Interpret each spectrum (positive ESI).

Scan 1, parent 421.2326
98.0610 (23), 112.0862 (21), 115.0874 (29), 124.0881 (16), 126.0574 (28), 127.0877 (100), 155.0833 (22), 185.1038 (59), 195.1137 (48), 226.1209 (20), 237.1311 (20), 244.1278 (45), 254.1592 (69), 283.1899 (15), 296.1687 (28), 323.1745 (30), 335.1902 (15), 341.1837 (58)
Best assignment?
Low-mass fragments fit 127.0877 C6H11N2O+, 115.0874 C5H11N2O+, 112.0862 C5H10N3+, 98.0610 C5H8NO+. Retention time: 167 s.

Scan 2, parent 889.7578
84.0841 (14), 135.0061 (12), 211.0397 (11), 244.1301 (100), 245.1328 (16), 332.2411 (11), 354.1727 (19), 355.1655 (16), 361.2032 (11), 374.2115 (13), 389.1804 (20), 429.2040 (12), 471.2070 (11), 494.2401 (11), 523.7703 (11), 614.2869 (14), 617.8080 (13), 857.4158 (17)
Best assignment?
Unknown. Retention time: 242 s.

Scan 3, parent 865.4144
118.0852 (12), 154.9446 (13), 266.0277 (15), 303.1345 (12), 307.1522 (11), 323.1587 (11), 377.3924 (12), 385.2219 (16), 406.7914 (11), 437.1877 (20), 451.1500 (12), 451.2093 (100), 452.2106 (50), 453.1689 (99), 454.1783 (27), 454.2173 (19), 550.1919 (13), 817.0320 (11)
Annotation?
Low-mass fragments fit 118.0852 C5H12NO2+. Retention time: 390 s.

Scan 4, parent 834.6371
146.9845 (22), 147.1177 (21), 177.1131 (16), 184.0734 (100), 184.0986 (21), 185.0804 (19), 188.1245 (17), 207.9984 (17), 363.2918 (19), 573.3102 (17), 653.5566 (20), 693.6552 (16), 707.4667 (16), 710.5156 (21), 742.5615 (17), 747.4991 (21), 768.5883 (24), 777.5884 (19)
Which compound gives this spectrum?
Low-mass fragments fit 147.1177 C11H15+. Retention time: 541 s.

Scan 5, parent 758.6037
67.0045 (6), 83.0844 (6, C6H11+), 95.0818 (6), 143.0091 (6), 149.1280 (6), 159.0265 (7), 184.0728 (100), 185.0751 (12), 186.0788 (7), 308.3024 (9), 319.3421 (6), 337.2763 (8), 392.3195 (6), 420.3127 (6), 430.0478 (6), 444.0567 (7), 551.5019 (7, C35H67O4+), 551.5345 (6)
Annotation?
Best ion formula, uncertain: C43H85NO7P+. Likely class: Glycerophospholipids. Retention time: 558 s.

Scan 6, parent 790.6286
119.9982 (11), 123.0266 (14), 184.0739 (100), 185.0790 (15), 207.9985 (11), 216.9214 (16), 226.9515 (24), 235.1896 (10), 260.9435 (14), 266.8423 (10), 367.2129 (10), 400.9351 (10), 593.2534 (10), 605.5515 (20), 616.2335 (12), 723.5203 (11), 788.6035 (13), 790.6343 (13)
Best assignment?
Best ion formula, uncertain: C44H89NO8P+. Retention time: 646 s.

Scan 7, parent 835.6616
146.9818 (14, C2H5NaO4P+), 146.9974 (14), 184.0728 (30), 207.9947 (13), 218.9111 (18), 226.9493 (43), 361.2772 (18), 474.3629 (17), 652.5978 (35), 653.5523 (22), 653.5864 (34), 710.5176 (24), 747.4918 (73), 768.5845 (25), 774.5605 (15), 776.5880 (100, C44H84NNaO6P+ (C3H9N lost)), 777.5907 (37), 835.6651 (81, C47H93N2NaO6P+ precursor)
Identity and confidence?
Best ion formula, uncertain: C47H93N2NaO6P+. Another ion of the same compound would help confirm this. Retention time: 793 s.

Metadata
Organism or sample type: Homo sapiens
MS platform: maXis
Sample: method: C18 reversed-phase, positive ESI, maXis qTOF; material: mouth rinse
Dataset: Cross Sectional CF Sputum Samples
